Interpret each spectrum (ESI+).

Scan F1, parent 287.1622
strong (>30%): 116.0708 [C5H10NO2+]
medium (5-30%): 285.2787 266.1203 215.1279 [C11H19O4+ loss of C2H4N2O] 215.0504 214.1312 197.0957 192.1141 171.1531 157.0948 [C7H13N2O2+] 147.0787 [C10H11O+] 113.0661
weak (<5%): 117.0183 [C4H5O4+]
Ion formula probably C13H23N2O5+. A better scan would help confirm this. (p = 0.71). Retention 148 s.

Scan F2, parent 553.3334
strong (>30%): 553.3369 [C26H45N6O7+ precursor] 244.1304
medium (5-30%): 551.2875 512.1101 440.2504 407.2650 [C21H35N4O4+] 362.9221 245.1121 211.1344 183.1524 148.0912
weak (<5%): 537.2395 519.2047 509.4004 397.9077 314.1688 310.1878 303.0930 292.2086 [C14H30NO5+] 225.1150 143.1126 116.9620
Likely formula C26H44N6O7 ([M+H]+, ion C26H45N6O7+). A better scan would help confirm this. (p = 0.70). Retention 149 s.
Possible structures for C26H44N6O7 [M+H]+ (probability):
  CC(C)CC(N)C(=O)N1CCCC1C(=O)NC(C(=O)N1CCCC1C(=O)NC(CCC(N)=O)C(=O)O)C(C)C, p=24%
  other, p=76%

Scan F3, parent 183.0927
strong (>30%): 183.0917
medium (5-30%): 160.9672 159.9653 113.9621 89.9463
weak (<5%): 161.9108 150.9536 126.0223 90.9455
Reads as inorganic or metal-containing ion. A better scan would help confirm this. (p = 0.74). Retention 157 s.

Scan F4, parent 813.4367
strong (>30%): 813.4389 [C36H61N8O13+ precursor] 597.3184 318.1688 187.0741 [C12H11O2+]
medium (5-30%): 597.2770 529.3016 528.3064 517.1222 [C16H21N8O12+] 496.2800 480.2597 470.2871 468.3011 409.2089 383.1960 313.1989 312.2021 294.1659 241.1210 217.1208 195.1147 [C15H15+] 184.1621 183.1434
Ion formula probably C36H61N8O13+. A better scan would help confirm this. (p = 0.76). Retention 157 s.

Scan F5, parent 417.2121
strong (>30%): 417.2133 [C21H29N4O5+ precursor] 302.1496 [C16H20N3O3+] 155.0807 [C7H11N2O2+] 127.0863 [C6H11N2O+]
medium (5-30%): 400.1848 [C21H26N3O5+ loss of NH3] 391.1977 [C19H27N4O5+ loss of C2H2] 360.1811 [C20H26NO5+ loss of CH3N3] 339.2172 [C20H27N4O+ loss of CH2O4] 308.1161 303.1591 302.1089 [C15H16N3O4+] 275.1590 [C12H23N2O5+] 274.1637 [C13H24NO5+] 265.1379 264.1493 [C17H18N3+] 263.1391 255.0692 [C9H11N4O5+] 245.1330 [C19H17+] 239.0988 128.0852 116.0711 [C5H10NO2+] 108.0405
Ion formula probably C21H29N4O5+. (p = 0.65). Retention 159 s.
Possible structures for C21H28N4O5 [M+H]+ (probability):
  NCC(=O)N1CCCC1C(=O)NC(Cc1ccccc1)C(=O)N1CCCC1C(=O)O (in silico), p=8%
  NC(Cc1ccccc1)C(=O)N1CCCC1C(=O)NCC(=O)N1CCCC1C(=O)O, p=5%
  CC=C(NC(=O)C(C)N)C(=O)NC(Cc1ccccc1)C(=O)N1CCCC1C(=O)O (in silico), p=4%
  other, p=83%

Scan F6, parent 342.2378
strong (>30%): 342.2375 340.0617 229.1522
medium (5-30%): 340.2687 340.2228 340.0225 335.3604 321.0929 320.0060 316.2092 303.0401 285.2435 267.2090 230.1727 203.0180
Ion formula C17H32N3O4+; adduct and structure open. A better scan would help confirm this. Retention 159 s.

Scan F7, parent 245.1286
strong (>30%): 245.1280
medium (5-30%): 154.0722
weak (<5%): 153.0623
Likely formula C14H16N2O2 ([M+H]+, ion C14H17N2O2+). A better scan would help confirm this. (p = 0.73). Retention 161 s.
Possible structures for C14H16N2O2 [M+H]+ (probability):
  cyclo(L-Phe-D-Pro), O=C1NC(Cc2ccccc2)C(=O)N2CCCC12, p=32%
  other, p=68%

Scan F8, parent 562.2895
strong (>30%): 229.1550 [C11H21N2O3+]
medium (5-30%): 562.2905 [C24H44N5O8S+ precursor] 431.9604 431.1979 366.9919 360.1928 344.2542 337.2113 335.1477 329.1316 [C14H21N2O7+] 314.1133 245.1265 [C14H17N2O2+] 230.1484 [C10H20N3O3+] 201.1064 [C9H17N2OS+] 185.0951 [C13H13O+] 175.1070 [C7H15N2O3+] 168.0628
weak (<5%): 552.8743 267.0656 171.9373
Likely formula C24H43N5O8S ([M+H]+, ion C24H44N5O8S+). A better scan would help confirm this. (p = 0.85). Retention 166 s.

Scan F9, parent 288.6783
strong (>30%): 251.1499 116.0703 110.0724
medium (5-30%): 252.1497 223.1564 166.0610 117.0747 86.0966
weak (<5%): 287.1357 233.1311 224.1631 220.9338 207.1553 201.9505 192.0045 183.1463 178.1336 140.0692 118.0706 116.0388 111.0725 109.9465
Fragments with one fitting formula: 86.0966 C5H12N+. No formula scored well. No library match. Retention 167 s.

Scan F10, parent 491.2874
strong (>30%): 229.1539 [C11H21N2O3+]
medium (5-30%): 491.2870 [C25H39N4O6+ precursor] 263.1396 245.1248 230.1578 217.1095 136.0756 [C8H10NO+]
weak (<5%): 418.7132 376.2151 353.8521 328.2177 247.1375 246.1350 236.1411 235.1377 229.0964 [C13H13N2O2+] 222.9552 217.0860 199.1345 198.9895 137.0766 116.0702 [C5H10NO2+]
Tentatively tyrosyl-l-valyl-l-prolyl-l-leucine, CC(C)CC(NC(=O)C1CCCN1C(=O)C(NC(=O)C(N)Cc1ccc(O)cc1)C(C)C)C(=O)O or a related isomer (C25H38N4O6, [M+H]+). (p = 0.50). Retention 167 s.
Possible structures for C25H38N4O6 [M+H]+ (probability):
  tyrosyl-l-valyl-l-prolyl-l-leucine, CC(C)CC(NC(=O)C1CCCN1C(=O)C(NC(=O)C(N)Cc1ccc(O)cc1)C(C)C)C(=O)O, p=28%
  CCC(C)C(NC(=O)C1CCCN1C(=O)C(NC(=O)C(N)Cc1ccc(O)cc1)C(C)C)C(=O)O (in silico), p=7%
  other, p=65%

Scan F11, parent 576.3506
strong (>30%): 576.3505 [C28H46N7O6+ precursor] 251.1494 223.1580 211.1451
medium (5-30%): 573.3602 527.1985 493.2678 461.2949 335.0394 331.2319 [C15H31N4O4+] 331.1007 [C15H15N4O5+] 326.2076 324.2273 320.9277 286.1723 269.1128 252.1519 207.1683 [C9H23N2O3+] 199.1096 178.1273 [C5H16N5O2+] 116.0663 110.0725
Ion formula probably C28H46N7O6+. (p = 0.58). Retention 170 s.
Possible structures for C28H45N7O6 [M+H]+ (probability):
  CC(C)CC(NC(=O)C1CCCN1C(=O)C(CC(C)C)NC(=O)C(N)Cc1cnc[nH]1)C(=O)N1CCCC1C(=O)O, p=29%
  other, p=71%

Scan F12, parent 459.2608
strong (>30%): 459.2554 [C24H35N4O5+ precursor]
medium (5-30%): 376.1893 361.7165 360.7364 360.2018 332.1308 317.1717 [C19H25O4+] 269.1106 [C12H17N2O5+] 263.1415 [C19H19O+] 251.1466 249.1231 [C13H17N2O3+] 235.1228 [C16H15N2+] 235.0602 181.1003 [C14H13+] 169.1302 162.0905 [C10H12NO+] 130.9498 130.0822 129.1021 [C6H13N2O+] 126.0490 104.0433 101.0703 [C4H9N2O+]
Ion formula probably C24H35N4O5+. A better scan would help confirm this. (p = 0.75). Retention 171 s.

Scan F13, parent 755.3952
strong (>30%): 755.3943 [C33H55N8O12+ precursor] 229.1511 212.1010 [C9H14N3O3+]
medium (5-30%): 695.4407 685.2971 610.9182 563.2889 441.2604 440.2525 415.2735 398.1772 385.2031 380.9893 366.1788 326.1830 325.1838 244.1226 [C5H18N5O6+] 213.1062 212.0740 193.1181 167.0842 [C13H11+] 86.0949 [C5H12N+]
Likely formula C33H54N8O12 ([M+H]+, ion C33H55N8O12+). A better scan would help confirm this. (p = 0.80). Retention 173 s.

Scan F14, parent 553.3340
strong (>30%): 326.2030
medium (5-30%): 545.9539 510.9267 505.0930 503.0952 447.1477 441.2729 419.0993 415.2198 387.2771 365.1067 360.0782 359.7137 327.2066 299.2375 [C21H31O+] 295.1566 [C17H19N4O+] 229.1533 [C11H21N2O3+] 224.0662 [C9H10N3O4+] 217.1065 200.1373 151.0382 [C8H7O3+] 133.9700 [C2NO6+]
Likely formula C26H44N6O7 ([M+H]+, ion C26H45N6O7+). A better scan would help confirm this. (p = 0.89). Retention 176 s.
Possible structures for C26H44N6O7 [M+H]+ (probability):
  CCC(C)C(NC(=O)C(N)CC(N)=O)C(=O)N1CCCC1C(=O)N1CCCC1C(=O)NC(CC(C)C)C(=O)O, p=29%
  CCC(C)C(NC(=O)C1CCCN1C(=O)C1CCCN1C(=O)C(NC(=O)C(N)CC(N)=O)C(C)CC)C(=O)O (in silico), p=6%
  other, p=65%

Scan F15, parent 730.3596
strong (>30%): 730.3596 [C35H52N7O8S+ precursor] 340.1387 244.1639 [C11H22N3O3+]
medium (5-30%): 727.3962 540.4384 489.2985 488.2832 478.7500 451.9300 374.8608 373.2266 358.1396 349.2292 268.0762 247.0970 245.1721 245.1217 226.1498 [C6H20N5O4+] 218.1333 217.1355 [C10H21N2OS+] 213.0206 199.1009
Likely formula C35H51N7O8S ([M+H]+, ion C35H52N7O8S+). A better scan would help confirm this. (p = 0.91). Retention 179 s.
Possible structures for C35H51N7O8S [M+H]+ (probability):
  CSCCC(NC(=O)C1CCC(=O)N1)C(=O)N1CCCC1C(=O)NC(Cc1ccccc1)C(=O)N1CCCC1C(=O)NC(CCCCN)C(=O)O (in silico), p=20%
  other, p=80%

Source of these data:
Species: Staphylococcus aureus
MS platform: maXis
Preparation in this study: Extraction with 50/50 ethyl acetate/methanol, cleanup on Oasis HLB SPE cartridges (30 mg), LC-MS/MS on a maXis instrument.
This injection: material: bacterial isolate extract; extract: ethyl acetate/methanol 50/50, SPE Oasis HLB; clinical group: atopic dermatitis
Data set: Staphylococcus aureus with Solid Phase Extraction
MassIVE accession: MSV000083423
